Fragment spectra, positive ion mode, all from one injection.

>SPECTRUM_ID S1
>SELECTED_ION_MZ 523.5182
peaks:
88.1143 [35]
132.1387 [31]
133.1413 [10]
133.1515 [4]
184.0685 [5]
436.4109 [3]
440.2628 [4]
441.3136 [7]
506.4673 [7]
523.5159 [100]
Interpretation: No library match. No confident formula. Low-mass fragments fit 132.1387 C7H18NO+. Retention time: 292 s.

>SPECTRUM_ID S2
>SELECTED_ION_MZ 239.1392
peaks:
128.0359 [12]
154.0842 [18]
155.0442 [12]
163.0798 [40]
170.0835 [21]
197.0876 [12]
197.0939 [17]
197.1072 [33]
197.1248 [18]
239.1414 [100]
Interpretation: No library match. No confident formula. Precursor loses C3H6 to 197.0939. Retention time: 286 s.

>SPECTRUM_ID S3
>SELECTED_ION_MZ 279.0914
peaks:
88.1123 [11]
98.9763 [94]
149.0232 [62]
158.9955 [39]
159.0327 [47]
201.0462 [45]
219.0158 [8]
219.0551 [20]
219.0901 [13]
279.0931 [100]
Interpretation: Reads as metal adduct ion. Estimated probability 0.56. Retention time: 286 s.

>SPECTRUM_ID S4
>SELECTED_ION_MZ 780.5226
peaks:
184.0731 [4] [C9H12O4+•]
313.2720 [2] [C19H37O3+]
597.4852 [3] [C39H65O4+]
621.4848 [12]
639.4932 [24]
682.5542 [7]
700.5663 [3]
721.4846 [2]
762.5008 [9]
780.5255 [100] [precursor]
Interpretation: Tentatively CCCCCCCCCCCCCC=CC(O)C(COC1OC(CO)C(O)C(O)C1OS(=O)(=O)O)NC(=O)CCCCCCCCCCCCCCC or a related isomer (C40H77NO11S, [M+H]+). Likely class: Sphingolipids. This scan alone may not settle the call. Estimated probability 0.51. Retention time: 293 s.

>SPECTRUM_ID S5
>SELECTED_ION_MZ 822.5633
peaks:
184.0726 [14] [C5H15NO4P+]
339.2880 [2] [C21H39O3+]
340.2897 [1]
385.2703 [1]
386.2761 [1]
639.4854 [1]
735.4220 [1]
763.4802 [1]
804.5498 [21] [C46H79NO8P+ loss of H2O]
822.5601 [100] [precursor]
Interpretation: Likely the lipid PC 38:6;O (C46H80NO9P, [M+H]+). Estimated probability 0.82. Retention time: 296 s.

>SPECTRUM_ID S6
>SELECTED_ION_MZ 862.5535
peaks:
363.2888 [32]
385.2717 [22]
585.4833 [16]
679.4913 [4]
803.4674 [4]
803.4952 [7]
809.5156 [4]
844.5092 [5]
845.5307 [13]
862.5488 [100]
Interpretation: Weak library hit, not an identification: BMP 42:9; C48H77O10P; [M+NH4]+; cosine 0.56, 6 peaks. No confident formula. Precursor loses NH3 to 845.5307. Retention time: 285 s.

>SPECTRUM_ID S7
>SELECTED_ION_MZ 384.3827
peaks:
181.1620 [8]
199.1671 [9]
213.1838 [9] [C13H25O2+]
227.2036 [10]
241.2172 [10] [C15H29O2+]
283.2631 [13] [C18H35O2+]
297.2266 [8]
349.3510 [15]
367.3569 [100] [C24H47O2+ loss of NH3]
384.3839 [48] [precursor]
Interpretation: Ion formula probably C24H50NO2+. This scan alone may not settle the call. Estimated probability 0.86. Retention time: 294 s.

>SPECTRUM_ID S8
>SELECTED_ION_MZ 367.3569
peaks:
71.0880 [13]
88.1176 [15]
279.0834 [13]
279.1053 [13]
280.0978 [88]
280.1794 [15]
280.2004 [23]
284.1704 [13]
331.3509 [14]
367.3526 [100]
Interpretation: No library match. No confident formula. Retention time: 296 s.

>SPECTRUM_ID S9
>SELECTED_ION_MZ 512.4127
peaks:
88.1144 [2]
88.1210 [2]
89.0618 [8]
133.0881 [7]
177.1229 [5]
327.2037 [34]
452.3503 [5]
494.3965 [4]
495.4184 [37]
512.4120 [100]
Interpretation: Ion formula probably C26H58NO8+. Retention time: 290 s.

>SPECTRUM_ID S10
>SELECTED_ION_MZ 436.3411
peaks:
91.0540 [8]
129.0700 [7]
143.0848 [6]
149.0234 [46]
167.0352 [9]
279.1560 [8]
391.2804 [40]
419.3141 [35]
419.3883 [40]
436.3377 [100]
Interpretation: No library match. No confident formula. Precursor loses NH3 to 419.3141. Low-mass fragments fit 143.0848 C11H11+, 129.0700 C10H9+, 91.0540 C7H7+. Often a marker: 91.0540 (benzyl or tropylium); isomers are possible. Retention time: 289 s.

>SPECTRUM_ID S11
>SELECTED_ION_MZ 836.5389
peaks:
184.0731 [5] [C5H15NO4P+]
576.5215 [1] [C33H70NO6+]
647.5026 [12]
651.5072 [1]
651.5293 [12]
749.4003 [2]
777.4406 [1]
818.5203 [1]
819.5331 [1]
836.5406 [100] [precursor]
Interpretation: C46H79NO10P+; most likely C46H78NO10P as [M+H]+. No structure assigned. Likely class: Glycerophospholipids. Estimated probability 0.76. Retention time: 293 s.

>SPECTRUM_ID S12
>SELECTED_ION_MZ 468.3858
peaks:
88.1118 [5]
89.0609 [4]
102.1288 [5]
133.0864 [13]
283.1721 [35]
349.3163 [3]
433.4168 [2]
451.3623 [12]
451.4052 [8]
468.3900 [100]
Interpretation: The ion is C24H54NO7+. This scan alone may not settle the call. Retention time: 284 s.

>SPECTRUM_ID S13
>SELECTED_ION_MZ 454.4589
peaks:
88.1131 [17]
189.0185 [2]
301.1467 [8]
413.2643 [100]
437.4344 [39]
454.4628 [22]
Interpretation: Ion formula probably C29H60NO2+. Much of the strong signal is not assigned to this ion. Retention time: 289 s.

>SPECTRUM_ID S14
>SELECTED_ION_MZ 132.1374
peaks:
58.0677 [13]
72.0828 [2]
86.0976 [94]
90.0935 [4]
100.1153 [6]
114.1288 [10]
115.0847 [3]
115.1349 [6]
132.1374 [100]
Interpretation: The ion is C7H18NO+. This scan alone may not settle the call. Retention time: 289 s.

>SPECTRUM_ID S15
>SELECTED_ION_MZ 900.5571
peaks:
623.4994 [100]
883.5286 [16] [C47H80O13P+ loss of NH3]
900.5569 [17] [precursor]
Interpretation: C47H83NO13P+; most likely C47H79O13P as [M+NH4]+. No structure assigned. Likely class: Glycerophospholipids. Estimated probability 0.90. Retention time: 301 s.

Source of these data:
Source: Mus musculus
Enos background: +/+
Genotype: db/db
Health: diabetic
Material: kidney
Title: Metabolomics Workbench ST000672 - GNPS - Diabetic Microvascular Plasma/Tissue Comparison (part II)
Accession: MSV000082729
